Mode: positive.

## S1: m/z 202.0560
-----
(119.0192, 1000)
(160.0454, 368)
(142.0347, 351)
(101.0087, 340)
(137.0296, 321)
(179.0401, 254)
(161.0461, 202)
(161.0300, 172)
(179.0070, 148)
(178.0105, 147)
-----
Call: Neutral losses: C2H2O to 160.0454, C2H4O2 to 142.0347. No confident formula. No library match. Energy setting: 27.5.

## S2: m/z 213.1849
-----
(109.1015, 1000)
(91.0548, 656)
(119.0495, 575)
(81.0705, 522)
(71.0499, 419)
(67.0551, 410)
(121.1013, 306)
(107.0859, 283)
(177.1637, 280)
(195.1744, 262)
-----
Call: Best ion formula, uncertain: C13H25O2+. This spectrum alone may not be enough to confirm it. Energy setting: 27.5.
Peak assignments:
- 67.0551 C5H7+
- 71.0499 C4H7O+
- 81.0705 C6H9+
- 91.0548 C7H7+
- 107.0859 C8H11+
- 109.1015 C8H13+
- 177.1637 C13H21+ loss of 2 H2O
- 195.1744 C13H23O+ loss of H2O

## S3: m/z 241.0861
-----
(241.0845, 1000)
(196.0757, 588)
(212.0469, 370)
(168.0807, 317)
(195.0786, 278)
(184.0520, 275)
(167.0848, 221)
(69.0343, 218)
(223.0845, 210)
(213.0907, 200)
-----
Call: Neutral losses: CO to 213.0907. No confident formula. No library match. Energy setting: 27.5.

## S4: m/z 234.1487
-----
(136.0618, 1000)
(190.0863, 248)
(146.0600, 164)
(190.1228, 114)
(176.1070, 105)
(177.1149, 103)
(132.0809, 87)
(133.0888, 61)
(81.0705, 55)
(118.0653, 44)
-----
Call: Low-mass fragments fit 146.0600 C9H8NO+, 132.0809 C9H10N+, 81.0705 C6H9+. No confident formula. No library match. Energy setting: 27.5.

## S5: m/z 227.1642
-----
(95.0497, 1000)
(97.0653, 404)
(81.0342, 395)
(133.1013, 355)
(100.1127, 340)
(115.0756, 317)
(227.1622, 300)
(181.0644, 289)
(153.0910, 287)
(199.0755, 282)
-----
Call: Ion C13H23O3+, likely [M+H]+ of C13H22O3; structure open. Energy setting: 27.5.
Peak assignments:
- 81.0342 C5H5O+
- 95.0497 C6H7O+
- 97.0653 C6H9O+
- 115.0756 C6H11O2+
- 133.1013 C10H13+ loss of C3H10O3
- 153.0910 C9H13O2+ loss of C4H10O
- 227.1622 C13H23O3+ precursor

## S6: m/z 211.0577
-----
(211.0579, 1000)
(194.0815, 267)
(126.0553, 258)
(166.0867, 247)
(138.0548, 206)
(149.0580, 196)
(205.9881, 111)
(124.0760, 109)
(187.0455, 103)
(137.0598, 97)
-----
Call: No confident formula. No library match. Energy setting: 27.5.

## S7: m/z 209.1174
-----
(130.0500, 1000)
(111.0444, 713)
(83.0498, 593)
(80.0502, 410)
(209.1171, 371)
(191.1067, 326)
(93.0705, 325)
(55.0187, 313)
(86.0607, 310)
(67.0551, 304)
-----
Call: The ion is C12H17O3+. Energy setting: 27.5.
Peak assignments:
- 55.0187 C3H3O+
- 67.0551 C5H7+
- 83.0498 C5H7O+
- 93.0705 C7H9+
- 111.0444 C6H7O2+ loss of C6H10O
- 191.1067 C12H15O2+ loss of H2O
- 209.1171 C12H17O3+ precursor

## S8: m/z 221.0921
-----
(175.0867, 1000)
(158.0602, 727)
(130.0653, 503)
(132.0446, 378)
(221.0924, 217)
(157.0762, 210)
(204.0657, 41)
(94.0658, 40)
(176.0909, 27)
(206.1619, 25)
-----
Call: [M+H]+ of C11H12N2O3; best candidate, uncertain: Oxindolylalanine, NC(CC1C(=O)Nc2ccccc21)C(=O)O. Energy setting: 27.5.
Candidates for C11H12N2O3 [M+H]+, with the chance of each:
- Oxindolylalanine, NC(CC1C(=O)Nc2ccccc21)C(=O)O 0.64
- O=C(O)C1CC2c3ccccc3NOC2N1 0.04
- 2-(3-amino-2-oxo-3,4-dihydro-1H-quinolin-4-yl)acetic acid, NC1C(=O)Nc2ccccc2C1CC(=O)O 0.04
- O=C(O)C1CC2(O)c3ccccc3NC2N1 0.03
- other 0.25
Peak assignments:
- 94.0658 C6H8N+
- 130.0653 C9H8N+ loss of C2H5NO3
- 132.0446 C8H6NO+ loss of C3H7NO2
- 157.0762 C10H9N2+ loss of CH2O2 + H2O
- 158.0602 C10H8NO+ loss of CH5NO2
- 175.0867 C10H11N2O+ loss of CH2O2
- 204.0657 C11H10NO3+ loss of NH3
- 221.0924 C11H13N2O3+ precursor

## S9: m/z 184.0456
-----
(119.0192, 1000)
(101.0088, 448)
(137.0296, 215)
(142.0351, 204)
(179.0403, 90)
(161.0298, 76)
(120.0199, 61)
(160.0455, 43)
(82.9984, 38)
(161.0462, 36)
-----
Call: Probably not a sample metabolite as such: magnesium adduct ion, MgC6H10NO4+. Energy setting: 27.5.

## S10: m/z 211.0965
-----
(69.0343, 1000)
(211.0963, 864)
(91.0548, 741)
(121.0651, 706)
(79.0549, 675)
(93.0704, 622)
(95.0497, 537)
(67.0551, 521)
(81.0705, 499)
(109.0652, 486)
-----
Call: Neutral losses: C5H8O4 to 79.0549. Low-mass fragments fit 121.0651 C8H9O+, 109.0652 C7H9O+, 95.0497 C6H7O+, 93.0704 C7H9+, 91.0548 C7H7+, 81.0705 C6H9+, 79.0549 C6H7+. Often a marker: 91.0548 (benzyl or tropylium); isomers are possible. No confident formula. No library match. Energy setting: 27.5.

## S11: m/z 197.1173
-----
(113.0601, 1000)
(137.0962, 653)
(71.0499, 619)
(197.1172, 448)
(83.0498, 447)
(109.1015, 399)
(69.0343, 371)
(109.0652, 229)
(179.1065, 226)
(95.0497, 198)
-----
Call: Ion C11H17O3+, likely [M+H]+ of C11H16O3; structure open. Energy setting: 27.5.
Peak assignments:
- 69.0343 C4H5O+
- 71.0499 C4H7O+
- 83.0498 C5H7O+
- 95.0497 C6H7O+
- 109.0652 C7H9O+ loss of C4H8O2
- 109.1015 C8H13+ loss of C3H4O3
- 113.0601 C6H9O2+ loss of C5H8O
- 137.0962 C9H13O+ loss of C2H4O2
- 179.1065 C11H15O2+ loss of H2O
- 197.1172 C11H17O3+ precursor

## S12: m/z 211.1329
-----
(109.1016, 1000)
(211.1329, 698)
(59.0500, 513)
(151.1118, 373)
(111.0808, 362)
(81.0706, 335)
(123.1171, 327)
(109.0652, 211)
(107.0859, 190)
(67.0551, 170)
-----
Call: Ion C12H19O3+, likely [M+H]+ of C12H18O3; structure open. Energy setting: 27.5.
Peak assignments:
- 59.0500 C3H7O+
- 67.0551 C5H7+
- 81.0706 C6H9+
- 107.0859 C8H11+
- 109.0652 C7H9O+
- 109.1016 C8H13+
- 111.0808 C7H11O+
- 123.1171 C9H15+ loss of C3H4O3
- 151.1118 C10H15O+ loss of C2H4O2
- 211.1329 C12H19O3+ precursor

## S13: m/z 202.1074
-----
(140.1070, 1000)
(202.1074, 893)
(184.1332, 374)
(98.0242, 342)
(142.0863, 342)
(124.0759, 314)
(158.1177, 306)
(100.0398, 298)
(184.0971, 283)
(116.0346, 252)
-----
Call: [M+H-H2O]+ of C9H17NO5; a weak lead is pantothenic acid, CC(C)(CO)C(O)C(=O)NCCC(=O)O or something close to it. Energy setting: 27.5.
Candidates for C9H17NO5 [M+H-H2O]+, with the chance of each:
- pantothenic acid, CC(C)(CO)C(O)C(=O)NCCC(=O)O 0.26
- other 0.74
Peak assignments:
- 98.0242 C4H4NO2+
- 100.0398 C4H6NO2+
- 116.0346 C4H6NO3+ loss of C5H10O
- 124.0759 C7H10NO+ loss of C2H6O3
- 140.1070 C8H14NO+ loss of CH2O3
- 142.0863 C7H12NO2+ loss of C2H4O2
- 158.1177 C8H16NO2+ loss of CO2
- 184.0971 C9H14NO3+ loss of H2O
- 202.1074 C9H16NO4+ precursor

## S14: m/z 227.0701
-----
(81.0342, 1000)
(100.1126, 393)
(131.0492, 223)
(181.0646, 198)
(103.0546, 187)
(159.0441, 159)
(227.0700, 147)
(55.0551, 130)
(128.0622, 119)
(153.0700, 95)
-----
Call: Ion C14H11O3+, likely [M+H]+ of C14H10O3; structure open. Energy setting: 27.5.
Peak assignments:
- 81.0342 C5H5O+
- 103.0546 C8H7+
- 128.0622 C10H8+•
- 131.0492 C9H7O+ loss of C5H4O2
- 153.0700 C12H9+ loss of C2H2O3
- 159.0441 C10H7O2+ loss of C4H4O
- 181.0646 C13H9O+ loss of CH2O2
- 227.0700 C14H11O3+ precursor

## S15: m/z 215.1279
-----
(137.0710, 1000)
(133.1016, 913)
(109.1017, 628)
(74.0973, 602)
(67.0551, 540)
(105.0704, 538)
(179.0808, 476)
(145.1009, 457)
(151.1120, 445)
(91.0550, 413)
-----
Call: Best ion formula, uncertain: C11H19O4+. Energy setting: 27.5.
Peak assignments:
- 67.0551 C5H7+
- 91.0550 C7H7+
- 105.0704 C8H9+
- 109.1017 C8H13+
- 133.1016 C10H13+ loss of CH6O4
- 151.1120 C10H15O+ loss of CH2O2 + H2O

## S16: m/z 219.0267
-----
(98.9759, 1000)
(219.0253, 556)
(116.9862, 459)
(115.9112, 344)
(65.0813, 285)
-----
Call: Likely inorganic or metal-containing ion. Energy setting: 27.5.

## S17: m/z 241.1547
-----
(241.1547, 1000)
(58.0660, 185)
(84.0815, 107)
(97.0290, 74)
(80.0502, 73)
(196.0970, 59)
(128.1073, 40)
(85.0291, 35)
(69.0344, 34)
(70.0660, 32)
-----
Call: Best ion formula, uncertain: C12H21N2O3+. Energy setting: 27.5.
Peak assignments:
- 58.0660 C3H8N+
- 69.0344 C4H5O+
- 70.0660 C4H8N+
- 80.0502 C5H6N+
- 84.0815 C5H10N+
- 85.0291 C4H5O2+
- 97.0290 C5H5O2+
- 128.1073 C7H14NO+
- 196.0970 C10H14NO3+ loss of C2H7N
- 241.1547 C12H21N2O3+ precursor

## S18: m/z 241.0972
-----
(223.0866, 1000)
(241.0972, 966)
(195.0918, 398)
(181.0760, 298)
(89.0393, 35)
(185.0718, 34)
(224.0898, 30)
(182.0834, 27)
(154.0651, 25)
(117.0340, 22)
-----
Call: [M+H]+ of C14H12N2O2; best candidate, uncertain: O=C(O)CCc1nccc2c1[nH]c1ccccc12. Energy setting: 27.5.
Candidates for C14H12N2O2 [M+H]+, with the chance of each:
- O=C(O)CCc1nccc2c1[nH]c1ccccc12 0.51
- 1-[3-(hydroxymethyl)-9H-pyrido[3,4-b]indol-1-yl]ethanone, CC(=O)c1nc(CO)cc2c1[nH]c1ccccc12 0.08
- 3-(5H-pyrido[4,3-b]indol-6-yl)propanoic acid, O=C(O)CCc1cccc2c1[nH]c1ccncc12 0.03
- other 0.38
Peak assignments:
- 181.0760 C12H9N2+ loss of C2H4O2
- 195.0918 C13H11N2+ loss of CH2O2
- 223.0866 C14H11N2O+ loss of H2O
- 241.0972 C14H13N2O2+ precursor

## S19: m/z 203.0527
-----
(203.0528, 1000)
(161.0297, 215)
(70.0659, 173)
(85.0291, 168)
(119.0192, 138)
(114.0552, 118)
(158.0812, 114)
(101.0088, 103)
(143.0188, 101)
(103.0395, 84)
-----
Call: Low-mass fragments fit 103.0395 C4H7O3+. No confident formula. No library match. Energy setting: 27.5.

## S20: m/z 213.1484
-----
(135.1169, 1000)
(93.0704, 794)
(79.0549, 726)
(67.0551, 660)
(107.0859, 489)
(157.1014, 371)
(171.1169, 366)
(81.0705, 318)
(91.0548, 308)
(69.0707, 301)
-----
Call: Best ion formula, uncertain: C12H21O3+. This spectrum alone may not be enough to confirm it. Energy setting: 27.5.
Peak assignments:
- 67.0551 C5H7+
- 69.0707 C5H9+
- 79.0549 C6H7+
- 81.0705 C6H9+
- 91.0548 C7H7+
- 93.0704 C7H9+
- 107.0859 C8H11+
- 135.1169 C10H15+ loss of C2H6O3

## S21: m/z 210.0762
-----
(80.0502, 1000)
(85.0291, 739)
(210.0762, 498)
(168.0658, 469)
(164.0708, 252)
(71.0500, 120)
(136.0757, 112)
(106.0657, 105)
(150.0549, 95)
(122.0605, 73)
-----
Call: Best ion formula, uncertain: C10H12NO4+. This spectrum alone may not be enough to confirm it. Energy setting: 27.5.
Candidates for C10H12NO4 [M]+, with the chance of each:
- O=C(O)CCC(C(=O)O)[n+]1ccccc1 (in silico) 0.16
- other 0.84
Peak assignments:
- 71.0500 C4H7O+
- 80.0502 C5H6N+
- 85.0291 C4H5O2+
- 106.0657 C7H8N+
- 122.0605 C7H8NO+ loss of C3H4O3
- 136.0757 C8H10NO+ loss of C2H2O3
- 150.0549 C8H8NO2+ loss of C2H4O2
- 164.0708 C9H10NO2+ loss of CH2O2
- 168.0658 C8H10NO3+ loss of C2H2O
- 210.0762 C10H12NO4+ precursor

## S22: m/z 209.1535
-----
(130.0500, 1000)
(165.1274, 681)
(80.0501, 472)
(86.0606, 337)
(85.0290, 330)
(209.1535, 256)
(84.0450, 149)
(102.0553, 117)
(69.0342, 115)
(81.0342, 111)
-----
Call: Ion C13H21O2+, likely [M+H]+ of C13H20O2; structure open. Some main peaks are unassigned, so the spectrum may be mixed. Energy setting: 27.5.

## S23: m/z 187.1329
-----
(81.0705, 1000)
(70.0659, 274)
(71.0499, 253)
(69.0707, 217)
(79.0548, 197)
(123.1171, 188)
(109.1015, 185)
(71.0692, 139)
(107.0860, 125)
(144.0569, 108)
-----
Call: Neutral losses: CH2O2 + H2O to 123.1171. Low-mass fragments fit 123.1171 C9H15+, 109.1015 C8H13+, 81.0705 C6H9+, 71.0499 C4H7O+. No confident formula. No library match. Energy setting: 27.5.

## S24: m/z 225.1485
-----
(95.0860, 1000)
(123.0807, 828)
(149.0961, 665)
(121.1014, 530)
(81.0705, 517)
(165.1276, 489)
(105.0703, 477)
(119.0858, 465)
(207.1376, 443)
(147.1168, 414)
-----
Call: Ion C13H21O3+, likely [M+H]+ of C13H20O3; structure open. Energy setting: 27.5.
Peak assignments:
- 81.0705 C6H9+
- 95.0860 C7H11+
- 105.0703 C8H9+
- 119.0858 C9H11+
- 121.1014 C9H13+
- 123.0807 C8H11O+
- 147.1168 C11H15+ loss of C2H6O3
- 149.0961 C10H13O+ loss of C3H8O2
- 165.1276 C11H17O+ loss of C2H4O2
- 207.1376 C13H19O2+ loss of H2O

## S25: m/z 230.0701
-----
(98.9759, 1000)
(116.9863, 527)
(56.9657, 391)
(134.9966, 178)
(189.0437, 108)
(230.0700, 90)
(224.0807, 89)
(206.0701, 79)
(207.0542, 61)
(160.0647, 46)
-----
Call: Probably not a sample metabolite as such: calcium adduct ion, CaC8H16NO4+. Energy setting: 27.5.

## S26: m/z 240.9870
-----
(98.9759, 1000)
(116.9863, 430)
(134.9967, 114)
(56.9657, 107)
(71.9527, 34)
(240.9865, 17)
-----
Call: Likely inorganic or metal-containing ion. Energy setting: 27.5.

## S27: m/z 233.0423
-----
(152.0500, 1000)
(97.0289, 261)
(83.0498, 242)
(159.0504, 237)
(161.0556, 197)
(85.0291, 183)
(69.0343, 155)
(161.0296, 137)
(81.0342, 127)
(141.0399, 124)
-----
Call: Low-mass fragments fit 97.0289 C5H5O2+, 85.0291 C4H5O2+, 83.0498 C5H7O+, 81.0342 C5H5O+. No confident formula. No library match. Energy setting: 27.5.

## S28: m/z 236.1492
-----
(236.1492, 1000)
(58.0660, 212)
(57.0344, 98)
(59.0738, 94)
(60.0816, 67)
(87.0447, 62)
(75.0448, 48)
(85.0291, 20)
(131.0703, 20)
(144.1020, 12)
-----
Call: Likely C[N+](C)(C)C(CCOCC(O)CO)C(=O)[O-] (C10H21NO5, [M+H]+). Class: Carboxylic acids and derivatives. Energy setting: 27.5.
Candidates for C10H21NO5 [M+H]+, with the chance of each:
- C[N+](C)(C)C(CCOCC(O)CO)C(=O)[O-] 0.76
- other 0.24
Peak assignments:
- 57.0344 C3H5O+
- 58.0660 C3H8N+
- 60.0816 C3H10N+ protonated trimethylamine
- 75.0448 C3H7O2+
- 85.0291 C4H5O2+
- 87.0447 C4H7O2+
- 131.0703 C6H11O3+
- 144.1020 C7H14NO2+ loss of C3H8O3
- 236.1492 C10H22NO5+ precursor

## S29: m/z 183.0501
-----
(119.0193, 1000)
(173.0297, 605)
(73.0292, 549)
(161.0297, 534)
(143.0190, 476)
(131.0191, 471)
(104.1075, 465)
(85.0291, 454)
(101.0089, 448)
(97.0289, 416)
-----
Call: Low-mass fragments fit 85.0291 C4H5O2+. No confident formula. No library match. Energy setting: 27.5.

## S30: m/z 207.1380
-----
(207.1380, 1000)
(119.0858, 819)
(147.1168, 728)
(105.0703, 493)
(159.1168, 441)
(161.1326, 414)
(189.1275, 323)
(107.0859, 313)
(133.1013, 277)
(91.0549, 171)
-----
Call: Best ion formula, uncertain: C13H19O2+. This spectrum alone may not be enough to confirm it. Energy setting: 27.5.
Peak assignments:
- 91.0549 C7H7+
- 105.0703 C8H9+
- 107.0859 C8H11+
- 119.0858 C9H11+ loss of C4H8O2
- 133.1013 C10H13+ loss of C3H6O2
- 147.1168 C11H15+ loss of C2H4O2
- 159.1168 C12H15+ loss of CH4O2
- 161.1326 C12H17+ loss of CH2O2
- 189.1275 C13H17O+ loss of H2O
- 207.1380 C13H19O2+ precursor

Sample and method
Species named by the depositors: Lygodium japonicum
MS platform: Q Exactive
Study: Reference metabolome of Lygodium japonicum, several tissues, redundant spectra removed
